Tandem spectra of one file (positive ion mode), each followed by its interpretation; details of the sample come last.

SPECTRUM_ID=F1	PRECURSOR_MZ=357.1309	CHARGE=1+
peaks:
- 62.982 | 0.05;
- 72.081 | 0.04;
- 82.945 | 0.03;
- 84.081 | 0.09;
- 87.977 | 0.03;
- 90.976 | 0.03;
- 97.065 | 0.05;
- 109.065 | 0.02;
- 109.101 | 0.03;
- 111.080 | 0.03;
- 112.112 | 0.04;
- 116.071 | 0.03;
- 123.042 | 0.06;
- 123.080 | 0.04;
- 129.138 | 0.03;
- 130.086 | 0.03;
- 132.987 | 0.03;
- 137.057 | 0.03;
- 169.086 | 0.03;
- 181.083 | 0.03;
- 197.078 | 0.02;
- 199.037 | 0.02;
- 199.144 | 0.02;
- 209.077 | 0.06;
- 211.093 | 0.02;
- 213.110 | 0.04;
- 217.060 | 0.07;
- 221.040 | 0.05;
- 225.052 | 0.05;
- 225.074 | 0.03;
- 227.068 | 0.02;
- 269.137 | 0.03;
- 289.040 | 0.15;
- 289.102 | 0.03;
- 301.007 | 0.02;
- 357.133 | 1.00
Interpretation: By mass alone: 129.138 C7H17N2+, 116.071 C5H10NO2+, 112.112 C7H14N+, 109.101 C8H13+, 84.081 C5H10N+, 72.081 C4H10N+. It comes off at 1.4 min. Collision energy 32.

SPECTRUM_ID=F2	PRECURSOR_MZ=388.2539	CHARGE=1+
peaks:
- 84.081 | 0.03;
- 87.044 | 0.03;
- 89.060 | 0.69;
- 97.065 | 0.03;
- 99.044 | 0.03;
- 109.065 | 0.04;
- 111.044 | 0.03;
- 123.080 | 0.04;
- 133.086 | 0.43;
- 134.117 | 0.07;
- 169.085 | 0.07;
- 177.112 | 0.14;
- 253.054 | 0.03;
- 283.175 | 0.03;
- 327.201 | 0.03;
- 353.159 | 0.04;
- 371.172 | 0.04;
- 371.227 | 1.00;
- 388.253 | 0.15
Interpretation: [M+NH4]+ of C16H34O9, probably Octaethylene glycol, OCCOCCOCCOCCOCCOCCOCCOCCO. Estimated probability 0.89. It comes off at 1.4 min. Collision energy 32.
Peak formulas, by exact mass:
- 388.253 C16H38NO9+ precursor
- 371.227 C16H35O9+
- 177.112 C8H17O4+
- 169.085 C9H13O3+
- 133.086 C6H13O3+
- 109.065 C7H9O+
- 89.060 C4H9O2+
Structure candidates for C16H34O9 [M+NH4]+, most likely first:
- Octaethylene glycol, OCCOCCOCCOCCOCCOCCOCCOCCO (0.89)
- none of these (0.11)

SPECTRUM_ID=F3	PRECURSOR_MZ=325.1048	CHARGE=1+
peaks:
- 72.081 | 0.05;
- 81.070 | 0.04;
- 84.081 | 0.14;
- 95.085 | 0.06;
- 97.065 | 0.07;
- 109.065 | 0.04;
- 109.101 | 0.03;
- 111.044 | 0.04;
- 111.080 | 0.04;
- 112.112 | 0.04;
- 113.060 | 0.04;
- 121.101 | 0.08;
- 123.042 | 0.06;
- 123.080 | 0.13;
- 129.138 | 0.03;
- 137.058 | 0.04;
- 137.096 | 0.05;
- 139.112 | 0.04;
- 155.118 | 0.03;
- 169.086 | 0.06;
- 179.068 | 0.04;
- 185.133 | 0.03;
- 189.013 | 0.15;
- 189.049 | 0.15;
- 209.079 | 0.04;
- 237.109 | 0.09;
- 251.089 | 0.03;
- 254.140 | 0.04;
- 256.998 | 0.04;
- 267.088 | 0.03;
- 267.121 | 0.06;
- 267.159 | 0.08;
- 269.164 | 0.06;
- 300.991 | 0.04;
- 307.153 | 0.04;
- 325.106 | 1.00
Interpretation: By mass alone: 155.118 C8H15N2O+, 129.138 C7H17N2+, 113.060 C6H9O2+, 112.112 C7H14N+, 111.044 C6H7O2+, 109.101 C8H13+, 109.065 C7H9O+, 95.085 C7H11+, 84.081 C5H10N+, 81.070 C6H9+, 72.081 C4H10N+. The spectrum may be mixed. It comes off at 1.4 min. Collision energy 32.

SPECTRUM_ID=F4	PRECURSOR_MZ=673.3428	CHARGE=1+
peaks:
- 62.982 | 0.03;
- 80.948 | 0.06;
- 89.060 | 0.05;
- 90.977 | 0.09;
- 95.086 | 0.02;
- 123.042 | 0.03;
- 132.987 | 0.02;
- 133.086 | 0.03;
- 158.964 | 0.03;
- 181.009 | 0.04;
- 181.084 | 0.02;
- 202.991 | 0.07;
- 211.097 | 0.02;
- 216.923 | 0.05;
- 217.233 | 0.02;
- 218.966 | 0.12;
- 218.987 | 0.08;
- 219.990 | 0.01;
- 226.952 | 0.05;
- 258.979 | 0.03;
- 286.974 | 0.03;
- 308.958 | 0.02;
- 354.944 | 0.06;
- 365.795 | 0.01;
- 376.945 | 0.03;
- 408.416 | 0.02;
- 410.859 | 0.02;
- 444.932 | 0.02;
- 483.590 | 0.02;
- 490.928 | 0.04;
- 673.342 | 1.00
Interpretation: By mass alone: 95.086 C7H11+, 89.060 C4H9O2+. It comes off at 1.4 min. Collision energy 32.

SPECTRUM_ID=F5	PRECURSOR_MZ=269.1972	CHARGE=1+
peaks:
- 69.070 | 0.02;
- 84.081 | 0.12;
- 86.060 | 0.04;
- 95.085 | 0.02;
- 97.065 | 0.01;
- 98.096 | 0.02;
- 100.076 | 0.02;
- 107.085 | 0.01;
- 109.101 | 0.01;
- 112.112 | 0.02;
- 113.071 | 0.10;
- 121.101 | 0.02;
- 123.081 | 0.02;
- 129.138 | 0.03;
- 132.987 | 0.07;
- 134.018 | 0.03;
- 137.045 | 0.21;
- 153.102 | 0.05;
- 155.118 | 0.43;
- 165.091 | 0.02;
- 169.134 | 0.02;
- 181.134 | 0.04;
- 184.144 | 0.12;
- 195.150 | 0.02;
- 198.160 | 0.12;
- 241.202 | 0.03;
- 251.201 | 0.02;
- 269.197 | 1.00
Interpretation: Tentative composition C13H25N4O2+. Another ion of the same compound would help confirm this. Estimated probability 0.85. The spectrum may be mixed. It comes off at 1.4 min. Collision energy 32.
Peak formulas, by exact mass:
- 269.197 C13H25N4O2+ precursor
- 241.202 C12H25N4O+
- 198.160 C10H20N3O+
- 184.144 C9H18N3O+
- 181.134 C10H17N2O+
- 169.134 C9H17N2O+
- 165.091 C10H13O2+
- 155.118 C8H15N2O+
- 153.102 C8H13N2O+
- 137.045 C5H5N4O+
- 129.138 C7H17N2+
- 113.071 C5H9N2O+
- 112.112 C7H14N+
- 100.076 C5H10NO+
- 98.096 C6H12N+
- 95.085 C7H11+
- 86.060 C4H8NO+
- 84.081 C5H10N+

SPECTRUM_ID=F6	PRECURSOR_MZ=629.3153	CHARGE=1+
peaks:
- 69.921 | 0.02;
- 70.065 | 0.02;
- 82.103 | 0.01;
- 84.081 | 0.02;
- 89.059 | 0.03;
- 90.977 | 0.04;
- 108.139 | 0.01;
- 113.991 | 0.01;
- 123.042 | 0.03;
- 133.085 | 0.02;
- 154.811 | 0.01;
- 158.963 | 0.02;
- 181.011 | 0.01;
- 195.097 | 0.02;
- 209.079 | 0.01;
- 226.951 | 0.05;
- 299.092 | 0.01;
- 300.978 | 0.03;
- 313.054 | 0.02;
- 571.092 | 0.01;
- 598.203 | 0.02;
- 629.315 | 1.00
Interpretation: By mass alone: 89.059 C4H9O2+, 84.081 C5H10N+, 70.065 C4H8N+. It comes off at 1.4 min. Collision energy 32.

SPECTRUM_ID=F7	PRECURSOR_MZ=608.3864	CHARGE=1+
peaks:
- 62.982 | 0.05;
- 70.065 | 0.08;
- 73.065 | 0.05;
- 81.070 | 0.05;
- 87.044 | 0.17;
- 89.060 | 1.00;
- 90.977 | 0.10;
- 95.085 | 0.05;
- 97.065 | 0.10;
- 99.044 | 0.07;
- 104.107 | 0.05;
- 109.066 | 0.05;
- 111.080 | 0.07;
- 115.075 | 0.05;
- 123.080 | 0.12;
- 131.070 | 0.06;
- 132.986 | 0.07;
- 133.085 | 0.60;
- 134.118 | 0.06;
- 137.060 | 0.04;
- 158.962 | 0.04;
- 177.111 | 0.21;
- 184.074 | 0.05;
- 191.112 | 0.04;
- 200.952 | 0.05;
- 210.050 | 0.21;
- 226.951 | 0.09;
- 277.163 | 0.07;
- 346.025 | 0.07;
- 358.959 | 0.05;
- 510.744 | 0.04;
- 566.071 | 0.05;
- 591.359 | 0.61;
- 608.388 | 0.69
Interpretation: [M+NH4]+ of C26H54O14, probably HO-PEG13-OH, OCCOCCOCCOCCOCCOCCOCCOCCOCCOCCOCCOCCOCCO. Estimated probability 0.85. It comes off at 1.4 min. Collision energy 32.
Peak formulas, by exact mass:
- 608.388 C26H58NO14+ precursor
- 591.359 C26H55O14+
- 277.163 C13H25O6+
- 200.952 C2HO11+
- 177.111 C8H17O4+
- 137.060 C8H9O2+
- 133.085 C6H13O3+
- 131.070 C6H11O3+
- 115.075 C6H11O2+
- 111.080 C7H11O+
- 109.066 C7H9O+
- 99.044 C5H7O2+
- 97.065 C6H9O+
- 95.085 C7H11+
- 89.060 C4H9O2+
- 87.044 C4H7O2+
- 81.070 C6H9+
- 73.065 C4H9O+
Structure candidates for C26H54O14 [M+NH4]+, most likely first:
- HO-PEG13-OH, OCCOCCOCCOCCOCCOCCOCCOCCOCCOCCOCCOCCOCCO (0.85)
- none of these (0.15)

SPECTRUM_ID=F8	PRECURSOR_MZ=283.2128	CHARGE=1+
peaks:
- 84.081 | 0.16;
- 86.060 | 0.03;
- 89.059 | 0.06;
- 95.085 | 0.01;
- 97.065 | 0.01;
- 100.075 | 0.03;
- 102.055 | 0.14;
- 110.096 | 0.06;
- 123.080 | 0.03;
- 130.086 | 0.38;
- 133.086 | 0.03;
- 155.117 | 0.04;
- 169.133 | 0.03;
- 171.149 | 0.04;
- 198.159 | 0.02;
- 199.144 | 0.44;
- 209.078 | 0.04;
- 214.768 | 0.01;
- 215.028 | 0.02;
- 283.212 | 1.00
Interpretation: By mass alone: 110.096 C7H12N+, 102.055 C4H8NO2+, 86.060 C4H8NO+, 84.081 C5H10N+. It comes off at 1.4 min. Collision energy 32.

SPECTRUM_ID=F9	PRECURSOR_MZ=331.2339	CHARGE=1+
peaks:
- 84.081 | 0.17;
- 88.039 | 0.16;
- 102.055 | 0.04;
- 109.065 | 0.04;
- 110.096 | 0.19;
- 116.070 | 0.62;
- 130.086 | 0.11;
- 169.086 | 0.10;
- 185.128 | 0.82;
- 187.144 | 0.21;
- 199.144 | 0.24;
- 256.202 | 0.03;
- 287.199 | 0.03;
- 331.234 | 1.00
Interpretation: Formula candidates: C15H31N4O4+, score 0.39. By mass alone: 116.070 C5H10NO2+, 110.096 C7H12N+, 102.055 C4H8NO2+, 88.039 C3H6NO2+, 84.081 C5H10N+. It comes off at 1.4 min. Collision energy 32.

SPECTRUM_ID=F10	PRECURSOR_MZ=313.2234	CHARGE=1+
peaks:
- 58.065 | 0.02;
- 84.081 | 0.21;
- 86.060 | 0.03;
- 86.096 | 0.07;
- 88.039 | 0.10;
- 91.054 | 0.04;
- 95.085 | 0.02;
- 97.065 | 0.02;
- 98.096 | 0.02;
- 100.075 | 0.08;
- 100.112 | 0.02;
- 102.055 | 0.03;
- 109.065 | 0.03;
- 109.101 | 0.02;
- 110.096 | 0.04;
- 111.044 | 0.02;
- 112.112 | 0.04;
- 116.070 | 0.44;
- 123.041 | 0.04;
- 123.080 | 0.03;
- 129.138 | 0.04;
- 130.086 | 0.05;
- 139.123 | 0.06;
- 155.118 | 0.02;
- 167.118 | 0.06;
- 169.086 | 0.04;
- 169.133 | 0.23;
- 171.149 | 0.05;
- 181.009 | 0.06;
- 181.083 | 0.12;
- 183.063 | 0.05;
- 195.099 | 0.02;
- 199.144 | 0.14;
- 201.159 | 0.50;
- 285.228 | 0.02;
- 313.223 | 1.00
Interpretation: Formula candidates: C15H29N4O3+, score 0.42. By mass alone: 167.118 C9H15N2O+, 139.123 C8H15N2+, 129.138 C7H17N2+, 116.070 C5H10NO2+, 112.112 C7H14N+, 110.096 C7H12N+, 109.065 C7H9O+, 102.055 C4H8NO2+, 91.054 C7H7+, 88.039 C3H6NO2+, 86.096 C5H12N+, 86.060 C4H8NO+, 84.081 C5H10N+. It comes off at 1.4 min. Collision energy 32.

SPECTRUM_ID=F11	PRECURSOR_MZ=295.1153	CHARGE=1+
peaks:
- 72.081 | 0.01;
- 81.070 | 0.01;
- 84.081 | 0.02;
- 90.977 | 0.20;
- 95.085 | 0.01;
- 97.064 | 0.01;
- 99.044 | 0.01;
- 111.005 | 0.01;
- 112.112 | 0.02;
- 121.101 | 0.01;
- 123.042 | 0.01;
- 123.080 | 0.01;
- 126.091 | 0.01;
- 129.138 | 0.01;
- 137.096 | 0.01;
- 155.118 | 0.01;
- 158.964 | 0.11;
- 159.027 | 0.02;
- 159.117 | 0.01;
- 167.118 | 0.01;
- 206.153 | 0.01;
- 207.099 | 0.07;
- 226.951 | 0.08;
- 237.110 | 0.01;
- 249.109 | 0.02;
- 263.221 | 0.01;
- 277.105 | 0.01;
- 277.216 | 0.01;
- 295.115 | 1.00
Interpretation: By mass alone: 129.138 C7H17N2+, 112.112 C7H14N+, 84.081 C5H10N+. The spectrum may be mixed. It comes off at 1.4 min. Collision energy 32.

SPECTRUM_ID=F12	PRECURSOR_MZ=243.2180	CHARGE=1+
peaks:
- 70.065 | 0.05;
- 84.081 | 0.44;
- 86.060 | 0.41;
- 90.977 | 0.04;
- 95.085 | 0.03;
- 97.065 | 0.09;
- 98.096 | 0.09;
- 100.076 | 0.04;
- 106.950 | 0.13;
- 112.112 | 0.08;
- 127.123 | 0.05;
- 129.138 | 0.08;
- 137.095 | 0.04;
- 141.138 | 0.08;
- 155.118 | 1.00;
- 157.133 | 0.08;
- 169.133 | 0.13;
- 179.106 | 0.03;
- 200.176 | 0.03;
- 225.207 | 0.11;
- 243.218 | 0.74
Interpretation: Tentative composition C12H27N4O+. Estimated probability 0.70. It comes off at 1.4 min. Collision energy 32.
Peak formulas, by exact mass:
- 243.218 C12H27N4O+ precursor
- 225.207 C12H25N4+
- 169.133 C9H17N2O+
- 157.133 C8H17N2O+
- 155.118 C8H15N2O+
- 141.138 C8H17N2+
- 129.138 C7H17N2+
- 127.123 C7H15N2+
- 112.112 C7H14N+
- 100.076 C5H10NO+
- 98.096 C6H12N+
- 97.065 C6H9O+
- 86.060 C4H8NO+
- 84.081 C5H10N+
- 70.065 C4H8N+
Structure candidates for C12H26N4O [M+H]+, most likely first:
- O=C1CNCCCNCCCCNCCCN1 (in silico) (0.09)
- O=CN1CCCNCCCNCCNCCC1 (in silico) (0.03)
- none of these (0.88)

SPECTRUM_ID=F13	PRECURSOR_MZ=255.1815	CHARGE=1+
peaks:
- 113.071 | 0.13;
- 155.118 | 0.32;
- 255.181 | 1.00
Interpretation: C12H23N4O2+; most likely C12H22N4O2 as [M+H]+. No structure assigned. Estimated probability 0.75. It comes off at 1.4 min. Collision energy 32.
Peak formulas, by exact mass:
- 255.181 C12H23N4O2+ precursor
- 155.118 C8H15N2O+
- 113.071 C5H9N2O+
Structure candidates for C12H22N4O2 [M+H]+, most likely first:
- O=C1NCCCN1CCCCN1CCCNC1=O (in silico) (0.14)
- CN1CCN(CCCCN2CCN(C)C2=O)C1=O (in silico) (0.03)
- none of these (0.83)

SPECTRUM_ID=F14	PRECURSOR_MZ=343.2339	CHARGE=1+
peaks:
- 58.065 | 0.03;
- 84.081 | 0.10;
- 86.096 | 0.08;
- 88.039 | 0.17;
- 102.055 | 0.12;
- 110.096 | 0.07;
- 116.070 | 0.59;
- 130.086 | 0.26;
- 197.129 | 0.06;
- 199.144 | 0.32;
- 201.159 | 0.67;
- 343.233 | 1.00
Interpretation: Formula candidates: C16H31N4O4+, score 0.40. By mass alone: 116.070 C5H10NO2+, 110.096 C7H12N+, 102.055 C4H8NO2+, 88.039 C3H6NO2+, 86.096 C5H12N+, 84.081 C5H10N+. It comes off at 1.4 min. Collision energy 32.

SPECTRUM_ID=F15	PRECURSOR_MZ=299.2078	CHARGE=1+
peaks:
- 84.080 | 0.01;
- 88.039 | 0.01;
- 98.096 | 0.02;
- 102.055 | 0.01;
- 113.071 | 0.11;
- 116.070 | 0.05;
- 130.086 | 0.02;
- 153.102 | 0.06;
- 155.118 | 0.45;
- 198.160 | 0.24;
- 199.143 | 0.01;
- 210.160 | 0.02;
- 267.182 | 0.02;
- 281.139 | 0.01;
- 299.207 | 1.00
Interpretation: Formula candidates: C14H27N4O3+, score 0.44. By mass alone: 116.070 C5H10NO2+, 113.071 C5H9N2O+, 98.096 C6H12N+. It comes off at 1.4 min. Collision energy 32.

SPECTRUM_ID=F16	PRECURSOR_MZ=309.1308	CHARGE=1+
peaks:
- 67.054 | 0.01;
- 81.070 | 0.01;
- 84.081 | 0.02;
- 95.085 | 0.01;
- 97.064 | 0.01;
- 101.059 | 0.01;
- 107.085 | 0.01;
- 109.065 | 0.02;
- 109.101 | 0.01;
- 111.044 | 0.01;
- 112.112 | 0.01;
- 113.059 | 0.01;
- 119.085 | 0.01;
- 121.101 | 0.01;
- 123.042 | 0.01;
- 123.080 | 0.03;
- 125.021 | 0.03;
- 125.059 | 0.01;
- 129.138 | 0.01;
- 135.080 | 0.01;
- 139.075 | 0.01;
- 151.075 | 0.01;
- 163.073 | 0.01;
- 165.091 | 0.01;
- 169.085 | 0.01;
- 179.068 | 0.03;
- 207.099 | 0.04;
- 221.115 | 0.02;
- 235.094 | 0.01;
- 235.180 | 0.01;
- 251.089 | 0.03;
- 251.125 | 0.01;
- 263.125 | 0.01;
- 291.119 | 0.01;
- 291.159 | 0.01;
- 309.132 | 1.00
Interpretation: Mass differences fit H2O to 291.119, CH2O2 to 263.125, C6H10O4 to 163.073. By mass alone: 129.138 C7H17N2+, 119.085 C9H11+, 112.112 C7H14N+, 109.101 C8H13+, 109.065 C7H9O+, 107.085 C8H11+, 95.085 C7H11+, 84.081 C5H10N+, 81.070 C6H9+, 67.054 C5H7+. It comes off at 1.4 min. Collision energy 32.

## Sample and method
Species: Mus musculus
Instrument: Thermo Q Exactive HF hybrid Orbitrap
Material: liver
Medium: standard chow diet
Study: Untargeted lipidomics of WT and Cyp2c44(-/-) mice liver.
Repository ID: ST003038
